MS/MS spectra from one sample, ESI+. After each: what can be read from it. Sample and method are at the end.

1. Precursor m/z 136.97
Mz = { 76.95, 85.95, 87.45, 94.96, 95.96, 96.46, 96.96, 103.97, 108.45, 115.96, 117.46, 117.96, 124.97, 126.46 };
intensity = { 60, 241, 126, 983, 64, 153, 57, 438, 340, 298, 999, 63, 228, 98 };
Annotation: Reads as inorganic or metal-containing ion. This scan alone may not settle the call. Estimated probability 0.78. Retention 0.5 min.

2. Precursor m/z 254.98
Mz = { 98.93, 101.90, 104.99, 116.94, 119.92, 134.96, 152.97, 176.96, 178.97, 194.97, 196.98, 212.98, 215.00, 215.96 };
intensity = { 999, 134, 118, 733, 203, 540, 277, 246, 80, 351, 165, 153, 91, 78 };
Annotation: Reads as inorganic or metal-containing ion. This scan alone may not settle the call. Estimated probability 0.78. Retention 0.5 min.

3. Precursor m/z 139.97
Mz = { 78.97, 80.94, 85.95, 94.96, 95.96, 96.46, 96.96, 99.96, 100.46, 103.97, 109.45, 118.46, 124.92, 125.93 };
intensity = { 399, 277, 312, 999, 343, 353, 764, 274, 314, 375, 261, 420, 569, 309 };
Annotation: Reads as inorganic or metal-containing ion. This scan alone may not settle the call. Estimated probability 0.78. Retention 0.5 min.

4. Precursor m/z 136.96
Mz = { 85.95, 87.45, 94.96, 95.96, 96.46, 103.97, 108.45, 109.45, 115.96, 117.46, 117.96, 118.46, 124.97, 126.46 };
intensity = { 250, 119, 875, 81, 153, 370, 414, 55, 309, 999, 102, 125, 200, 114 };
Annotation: Reads as inorganic or metal-containing ion. This scan alone may not settle the call. Estimated probability 0.78. Retention 0.5 min.

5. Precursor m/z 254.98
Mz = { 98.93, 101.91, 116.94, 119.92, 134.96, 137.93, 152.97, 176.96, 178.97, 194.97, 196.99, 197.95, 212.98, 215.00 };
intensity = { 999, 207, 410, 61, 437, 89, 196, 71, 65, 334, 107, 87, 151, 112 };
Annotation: Reads as inorganic or metal-containing ion. This scan alone may not settle the call. Estimated probability 0.78. Retention 0.5 min.

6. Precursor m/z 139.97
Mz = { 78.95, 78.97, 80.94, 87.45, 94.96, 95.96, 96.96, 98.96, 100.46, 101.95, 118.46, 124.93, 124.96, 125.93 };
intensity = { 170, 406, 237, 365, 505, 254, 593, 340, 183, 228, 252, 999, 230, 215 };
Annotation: Reads as inorganic or metal-containing ion. This scan alone may not settle the call. Estimated probability 0.78. Retention 0.5 min.

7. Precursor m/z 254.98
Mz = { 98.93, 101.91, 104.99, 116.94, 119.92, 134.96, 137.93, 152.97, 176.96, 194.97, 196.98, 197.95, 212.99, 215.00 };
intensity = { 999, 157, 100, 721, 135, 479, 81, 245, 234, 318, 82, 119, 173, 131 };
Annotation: Reads as inorganic or metal-containing ion. This scan alone may not settle the call. Estimated probability 0.77. Retention 0.5 min.

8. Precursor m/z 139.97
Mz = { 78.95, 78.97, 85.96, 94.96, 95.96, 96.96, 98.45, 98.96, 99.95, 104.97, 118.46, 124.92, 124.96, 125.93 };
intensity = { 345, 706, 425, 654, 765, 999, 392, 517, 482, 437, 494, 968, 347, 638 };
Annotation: Reads as inorganic or metal-containing ion. This scan alone may not settle the call. Estimated probability 0.78. Retention 0.6 min.

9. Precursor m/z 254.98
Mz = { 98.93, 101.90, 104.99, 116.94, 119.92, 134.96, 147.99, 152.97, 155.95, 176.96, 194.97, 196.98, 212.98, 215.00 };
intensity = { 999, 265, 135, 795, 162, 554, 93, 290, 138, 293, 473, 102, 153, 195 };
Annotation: Reads as inorganic or metal-containing ion. This scan alone may not settle the call. Estimated probability 0.77. Retention 0.6 min.

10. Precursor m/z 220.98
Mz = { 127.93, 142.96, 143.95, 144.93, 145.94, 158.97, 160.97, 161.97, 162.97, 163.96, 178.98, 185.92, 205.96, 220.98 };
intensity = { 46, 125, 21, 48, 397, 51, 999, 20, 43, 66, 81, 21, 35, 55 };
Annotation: Reads as inorganic or metal-containing ion. This scan alone may not settle the call. Estimated probability 0.76. Retention 0.6 min.

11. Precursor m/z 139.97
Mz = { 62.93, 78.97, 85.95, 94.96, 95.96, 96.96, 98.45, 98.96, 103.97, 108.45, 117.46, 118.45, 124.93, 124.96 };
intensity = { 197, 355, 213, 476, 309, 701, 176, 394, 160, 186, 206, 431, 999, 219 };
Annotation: Reads as inorganic or metal-containing ion. This scan alone may not settle the call. Estimated probability 0.77. Retention 0.6 min.

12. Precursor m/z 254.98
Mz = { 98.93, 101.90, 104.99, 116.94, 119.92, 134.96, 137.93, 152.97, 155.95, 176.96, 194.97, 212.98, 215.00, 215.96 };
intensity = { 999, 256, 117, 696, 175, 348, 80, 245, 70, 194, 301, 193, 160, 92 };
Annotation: Reads as inorganic or metal-containing ion. This scan alone may not settle the call. Estimated probability 0.72. Retention 0.6 min.

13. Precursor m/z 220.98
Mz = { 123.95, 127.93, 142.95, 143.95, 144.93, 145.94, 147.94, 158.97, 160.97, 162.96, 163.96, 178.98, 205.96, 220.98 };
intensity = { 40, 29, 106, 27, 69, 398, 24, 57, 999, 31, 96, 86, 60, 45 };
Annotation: Reads as inorganic or metal-containing ion. This scan alone may not settle the call. Estimated probability 0.64. Retention 0.6 min.

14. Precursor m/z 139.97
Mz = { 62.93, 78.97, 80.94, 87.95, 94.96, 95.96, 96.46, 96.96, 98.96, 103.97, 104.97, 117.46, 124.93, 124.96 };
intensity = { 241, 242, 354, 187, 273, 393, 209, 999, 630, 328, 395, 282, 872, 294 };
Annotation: Reads as inorganic or metal-containing ion. This scan alone may not settle the call. Estimated probability 0.78. Retention 0.6 min.

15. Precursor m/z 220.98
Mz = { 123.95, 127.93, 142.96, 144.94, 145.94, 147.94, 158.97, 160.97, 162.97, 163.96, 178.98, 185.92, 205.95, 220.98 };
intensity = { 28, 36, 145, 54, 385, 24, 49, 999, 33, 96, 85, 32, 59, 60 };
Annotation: Reads as inorganic or metal-containing ion. This scan alone may not settle the call. Estimated probability 0.75. Retention 0.6 min.

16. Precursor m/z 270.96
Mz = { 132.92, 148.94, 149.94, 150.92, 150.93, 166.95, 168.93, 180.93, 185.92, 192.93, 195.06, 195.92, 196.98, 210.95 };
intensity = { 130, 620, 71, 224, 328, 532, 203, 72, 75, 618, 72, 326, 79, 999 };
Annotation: Reads as inorganic or metal-containing ion. This scan alone may not settle the call. Estimated probability 0.77. Retention 0.7 min.

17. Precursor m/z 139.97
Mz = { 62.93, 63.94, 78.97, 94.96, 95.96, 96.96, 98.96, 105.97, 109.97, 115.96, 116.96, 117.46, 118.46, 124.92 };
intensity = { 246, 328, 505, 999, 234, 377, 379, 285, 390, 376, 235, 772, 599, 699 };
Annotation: Reads as inorganic or metal-containing ion. This scan alone may not settle the call. Estimated probability 0.78. Retention 0.7 min.

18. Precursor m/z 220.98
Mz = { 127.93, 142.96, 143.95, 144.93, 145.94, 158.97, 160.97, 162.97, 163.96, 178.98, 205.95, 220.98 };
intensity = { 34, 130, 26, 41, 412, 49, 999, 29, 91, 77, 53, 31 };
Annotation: Reads as inorganic or metal-containing ion. This scan alone may not settle the call. Estimated probability 0.72. Retention 0.7 min.

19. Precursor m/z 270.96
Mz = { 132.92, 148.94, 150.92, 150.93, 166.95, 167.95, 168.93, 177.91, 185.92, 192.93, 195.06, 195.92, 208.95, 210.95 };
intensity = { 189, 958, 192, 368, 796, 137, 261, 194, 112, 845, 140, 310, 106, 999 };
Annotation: Reads as inorganic or metal-containing ion. This scan alone may not settle the call. Estimated probability 0.77. Retention 0.7 min.

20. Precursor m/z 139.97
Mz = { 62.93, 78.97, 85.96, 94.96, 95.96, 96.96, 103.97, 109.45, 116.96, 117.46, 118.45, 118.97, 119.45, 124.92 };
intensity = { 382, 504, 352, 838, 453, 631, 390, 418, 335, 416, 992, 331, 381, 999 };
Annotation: Reads as inorganic or metal-containing ion. This scan alone may not settle the call. Estimated probability 0.78. Retention 0.7 min.

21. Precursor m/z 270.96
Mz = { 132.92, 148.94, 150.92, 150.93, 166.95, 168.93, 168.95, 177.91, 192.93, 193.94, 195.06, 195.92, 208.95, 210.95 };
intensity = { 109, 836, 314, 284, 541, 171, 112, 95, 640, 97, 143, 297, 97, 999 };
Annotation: Reads as inorganic or metal-containing ion. This scan alone may not settle the call. Estimated probability 0.78. Retention 0.7 min.

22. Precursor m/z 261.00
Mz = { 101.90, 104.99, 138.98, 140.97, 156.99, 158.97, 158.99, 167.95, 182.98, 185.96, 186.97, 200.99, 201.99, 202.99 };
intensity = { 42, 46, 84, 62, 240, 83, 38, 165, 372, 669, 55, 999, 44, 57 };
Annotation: Reads as inorganic or metal-containing ion. This scan alone may not settle the call. Estimated probability 0.74. Retention 0.7 min.

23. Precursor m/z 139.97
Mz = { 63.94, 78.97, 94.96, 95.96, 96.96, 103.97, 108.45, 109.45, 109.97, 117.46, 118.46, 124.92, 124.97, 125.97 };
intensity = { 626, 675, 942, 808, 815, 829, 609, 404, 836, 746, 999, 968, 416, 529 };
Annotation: Reads as inorganic or metal-containing ion. This scan alone may not settle the call. Estimated probability 0.78. Retention 0.7 min.

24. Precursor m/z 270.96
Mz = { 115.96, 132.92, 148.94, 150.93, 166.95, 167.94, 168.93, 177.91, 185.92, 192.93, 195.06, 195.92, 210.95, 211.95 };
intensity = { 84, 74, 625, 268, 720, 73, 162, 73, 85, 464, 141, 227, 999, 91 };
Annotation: Reads as inorganic or metal-containing ion. This scan alone may not settle the call. Estimated probability 0.75. Retention 0.7 min.

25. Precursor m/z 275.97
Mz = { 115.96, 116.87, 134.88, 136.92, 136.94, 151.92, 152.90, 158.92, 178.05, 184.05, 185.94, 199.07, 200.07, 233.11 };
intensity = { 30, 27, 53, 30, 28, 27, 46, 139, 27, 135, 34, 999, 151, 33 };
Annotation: Reads as inorganic or metal-containing ion. This scan alone may not settle the call. Estimated probability 0.78. Retention 0.7 min.

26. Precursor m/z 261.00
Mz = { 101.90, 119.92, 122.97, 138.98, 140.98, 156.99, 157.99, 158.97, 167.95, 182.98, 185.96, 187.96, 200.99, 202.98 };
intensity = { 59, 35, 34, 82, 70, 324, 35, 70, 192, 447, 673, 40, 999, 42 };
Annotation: Reads as inorganic or metal-containing ion. This scan alone may not settle the call. Estimated probability 0.64. Retention 0.7 min.

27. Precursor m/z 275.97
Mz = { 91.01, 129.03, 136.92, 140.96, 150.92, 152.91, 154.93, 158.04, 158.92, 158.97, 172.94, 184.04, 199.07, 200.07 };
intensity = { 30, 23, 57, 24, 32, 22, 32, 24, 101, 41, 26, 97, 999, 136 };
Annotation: Reads as inorganic or metal-containing ion. This scan alone may not settle the call. Estimated probability 0.70. Retention 0.8 min.

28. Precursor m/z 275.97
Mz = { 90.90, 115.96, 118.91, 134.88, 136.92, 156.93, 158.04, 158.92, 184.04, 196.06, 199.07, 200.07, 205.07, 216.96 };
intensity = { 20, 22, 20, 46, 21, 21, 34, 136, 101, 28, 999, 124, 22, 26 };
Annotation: Reads as inorganic or metal-containing ion. This scan alone may not settle the call. Estimated probability 0.77. Retention 0.8 min.

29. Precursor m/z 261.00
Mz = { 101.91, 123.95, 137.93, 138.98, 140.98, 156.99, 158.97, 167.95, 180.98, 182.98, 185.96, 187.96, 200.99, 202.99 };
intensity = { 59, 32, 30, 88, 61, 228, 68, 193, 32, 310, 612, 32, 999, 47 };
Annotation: Reads as inorganic or metal-containing ion. This scan alone may not settle the call. Estimated probability 0.74. Retention 0.8 min.

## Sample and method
Acquired on: impact HD
Preparation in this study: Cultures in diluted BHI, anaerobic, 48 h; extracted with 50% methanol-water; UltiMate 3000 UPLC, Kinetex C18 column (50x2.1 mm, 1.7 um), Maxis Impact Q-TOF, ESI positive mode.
Material: chemical mixture standard (5 uM)
Run type: standard
Dataset: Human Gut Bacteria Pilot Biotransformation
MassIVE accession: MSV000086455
